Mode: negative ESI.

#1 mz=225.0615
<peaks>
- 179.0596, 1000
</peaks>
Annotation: Tentative composition C7H13O8-. The spectrum may be mixed. RT 18.3 min. CE 35.

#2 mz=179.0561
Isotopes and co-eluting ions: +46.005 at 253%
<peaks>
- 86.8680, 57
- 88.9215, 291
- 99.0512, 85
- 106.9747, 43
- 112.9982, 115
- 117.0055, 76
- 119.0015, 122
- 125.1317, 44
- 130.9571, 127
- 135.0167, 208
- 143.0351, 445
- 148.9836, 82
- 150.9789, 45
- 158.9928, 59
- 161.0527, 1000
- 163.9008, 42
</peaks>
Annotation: Tentative composition C6H11O6-. Some main peaks are unassigned, so the spectrum may be mixed. RT 18.3 min. CE 35.

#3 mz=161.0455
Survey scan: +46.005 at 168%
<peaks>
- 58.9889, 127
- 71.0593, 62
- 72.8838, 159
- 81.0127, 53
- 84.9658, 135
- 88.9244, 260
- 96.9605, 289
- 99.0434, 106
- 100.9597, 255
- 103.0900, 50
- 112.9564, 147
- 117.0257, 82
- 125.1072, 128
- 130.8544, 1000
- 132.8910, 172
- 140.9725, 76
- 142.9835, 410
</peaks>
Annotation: Tentative composition C6H9O5-. Some main peaks are unassigned, so the spectrum may be mixed. RT 18.3 min. CE 35.

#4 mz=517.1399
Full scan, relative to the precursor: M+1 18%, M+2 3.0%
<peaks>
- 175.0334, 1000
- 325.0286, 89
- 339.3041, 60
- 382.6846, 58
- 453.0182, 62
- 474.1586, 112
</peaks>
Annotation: Tentative composition C18H29O17-. This scan alone may not settle the call. Some main peaks are unassigned, so the spectrum may be mixed. RT 18.3 min. CE 35.

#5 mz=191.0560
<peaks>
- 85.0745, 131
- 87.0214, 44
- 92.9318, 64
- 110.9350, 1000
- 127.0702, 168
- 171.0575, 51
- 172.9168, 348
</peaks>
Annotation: Tentative composition C7H11O6-. Some main peaks are unassigned, so the spectrum may be mixed. The spectrum may be mixed. RT 18.4 min. CE 35.

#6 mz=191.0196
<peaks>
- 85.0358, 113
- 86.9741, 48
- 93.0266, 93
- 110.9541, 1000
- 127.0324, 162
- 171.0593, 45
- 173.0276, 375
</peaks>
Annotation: Tentative composition C6H7O7-. This scan alone may not settle the call. Some main peaks are unassigned, so the spectrum may be mixed. The spectrum may be mixed. RT 18.4 min. CE 35.

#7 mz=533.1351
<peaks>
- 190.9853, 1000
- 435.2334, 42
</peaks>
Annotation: Tentative composition C18H29O18-. This scan alone may not settle the call. Some main peaks are unassigned, so the spectrum may be mixed. The spectrum may be mixed. RT 18.5 min. CE 35.

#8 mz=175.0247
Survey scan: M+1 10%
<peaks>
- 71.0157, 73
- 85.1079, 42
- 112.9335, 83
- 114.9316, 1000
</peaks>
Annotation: Tentative composition C6H7O6-. This scan alone may not settle the call. Some main peaks are unassigned, so the spectrum may be mixed. RT 18.5 min. CE 35.

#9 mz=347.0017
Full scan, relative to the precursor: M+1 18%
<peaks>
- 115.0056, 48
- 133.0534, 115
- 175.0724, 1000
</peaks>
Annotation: Tentative formulas, best first: C11H11N2O7S2- (81% of fragment height). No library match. RT 18.6 min. CE 35.

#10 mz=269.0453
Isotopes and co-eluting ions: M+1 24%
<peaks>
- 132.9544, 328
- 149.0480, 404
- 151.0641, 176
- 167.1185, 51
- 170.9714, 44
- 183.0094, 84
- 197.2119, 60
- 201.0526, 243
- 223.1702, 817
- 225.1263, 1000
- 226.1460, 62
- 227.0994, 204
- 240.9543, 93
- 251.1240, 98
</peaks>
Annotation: The ion is C15H9O5-. This scan alone may not settle the call. Some main peaks are unassigned, so the spectrum may be mixed. RT 18.7 min. CE 35.

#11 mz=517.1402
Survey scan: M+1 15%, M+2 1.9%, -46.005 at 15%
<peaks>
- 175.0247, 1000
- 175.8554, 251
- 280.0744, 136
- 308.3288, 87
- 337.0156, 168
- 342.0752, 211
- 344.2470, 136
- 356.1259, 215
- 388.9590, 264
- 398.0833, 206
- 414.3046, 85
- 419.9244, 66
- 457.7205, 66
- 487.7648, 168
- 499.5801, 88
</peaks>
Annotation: Tentative composition C18H29O17-. This scan alone may not settle the call. Some main peaks are unassigned, so the spectrum may be mixed. RT 18.7 min. CE 35.

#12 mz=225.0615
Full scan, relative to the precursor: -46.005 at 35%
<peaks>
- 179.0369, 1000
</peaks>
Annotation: Tentative composition C7H13O8-. This scan alone may not settle the call. Some main peaks are unassigned, so the spectrum may be mixed. RT 18.8 min. CE 35.

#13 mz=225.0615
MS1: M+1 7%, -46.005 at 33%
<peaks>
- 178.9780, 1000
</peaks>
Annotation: Tentative composition C7H13O8-. This scan alone may not settle the call. Some main peaks are unassigned, so the spectrum may be mixed. RT 18.9 min. CE 35.

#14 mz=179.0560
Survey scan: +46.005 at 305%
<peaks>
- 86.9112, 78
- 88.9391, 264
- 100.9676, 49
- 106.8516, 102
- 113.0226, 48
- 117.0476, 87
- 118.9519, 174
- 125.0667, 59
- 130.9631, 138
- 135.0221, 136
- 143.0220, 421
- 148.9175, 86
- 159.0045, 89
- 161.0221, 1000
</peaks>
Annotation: Tentative composition C6H11O6-. This scan alone may not settle the call. Some main peaks are unassigned, so the spectrum may be mixed. RT 18.9 min. CE 35.

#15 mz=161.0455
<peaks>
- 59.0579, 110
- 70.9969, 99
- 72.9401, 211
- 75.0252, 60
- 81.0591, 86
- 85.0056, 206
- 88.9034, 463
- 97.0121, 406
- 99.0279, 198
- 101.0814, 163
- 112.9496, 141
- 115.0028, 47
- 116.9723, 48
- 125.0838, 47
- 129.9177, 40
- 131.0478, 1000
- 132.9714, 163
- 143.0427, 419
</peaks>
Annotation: Tentative composition C6H9O5-. Some main peaks are unassigned, so the spectrum may be mixed. The spectrum may be mixed. RT 18.9 min. CE 35.

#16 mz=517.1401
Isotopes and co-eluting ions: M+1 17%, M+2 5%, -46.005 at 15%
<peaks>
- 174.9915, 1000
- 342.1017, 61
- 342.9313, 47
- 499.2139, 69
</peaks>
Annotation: Tentative formulas, best first: C23H25N4O8S- (53% of fragment height). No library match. RT 18.9 min. CE 35.

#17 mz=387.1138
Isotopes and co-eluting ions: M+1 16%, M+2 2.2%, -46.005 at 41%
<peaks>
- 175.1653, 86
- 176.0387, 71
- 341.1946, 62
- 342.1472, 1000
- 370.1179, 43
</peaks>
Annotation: Tentative composition C13H23O13-. This scan alone may not settle the call. Some main peaks are unassigned, so the spectrum may be mixed. RT 18.9 min. CE 35.

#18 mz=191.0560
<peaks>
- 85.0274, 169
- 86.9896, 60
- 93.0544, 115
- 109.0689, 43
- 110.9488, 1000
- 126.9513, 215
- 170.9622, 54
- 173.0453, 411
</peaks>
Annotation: Tentative composition C7H11O6-. This scan alone may not settle the call. Some main peaks are unassigned, so the spectrum may be mixed. The spectrum may be mixed. RT 19.0 min. CE 35.

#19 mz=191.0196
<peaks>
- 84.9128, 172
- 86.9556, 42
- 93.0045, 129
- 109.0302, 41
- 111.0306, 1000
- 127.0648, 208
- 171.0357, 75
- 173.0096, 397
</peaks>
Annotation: The ion is C6H7O7-. The spectrum may be mixed. RT 19.0 min. CE 35.

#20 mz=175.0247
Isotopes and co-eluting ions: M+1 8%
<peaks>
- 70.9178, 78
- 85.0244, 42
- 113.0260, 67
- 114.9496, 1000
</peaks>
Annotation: Tentative composition C6H7O6-. Some main peaks are unassigned, so the spectrum may be mixed. RT 19.1 min. CE 35.

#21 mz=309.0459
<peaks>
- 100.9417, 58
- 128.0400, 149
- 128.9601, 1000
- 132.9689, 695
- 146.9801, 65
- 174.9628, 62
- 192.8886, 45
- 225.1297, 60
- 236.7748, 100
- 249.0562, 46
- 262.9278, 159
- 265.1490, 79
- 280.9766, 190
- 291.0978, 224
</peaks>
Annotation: Likely inorganic or metal-containing ion. Estimated probability 0.65. RT 19.2 min. CE 35.

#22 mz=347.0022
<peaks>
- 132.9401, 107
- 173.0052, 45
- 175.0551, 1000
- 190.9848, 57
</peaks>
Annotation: Likely inorganic or metal-containing ion. This scan alone may not settle the call. Estimated probability 0.78. RT 19.2 min. CE 35.

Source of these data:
Listed for the study as a whole: Petroselinum crispum, blank sample
MS platform: LTQ-FT (Thermo Fisher Scientific)
Sample: tissue: shoot; organism: Petroselinum crispum; treatment: greenhouse grown; cultivar: Paramount
Project: LC-MS analysis of parsley
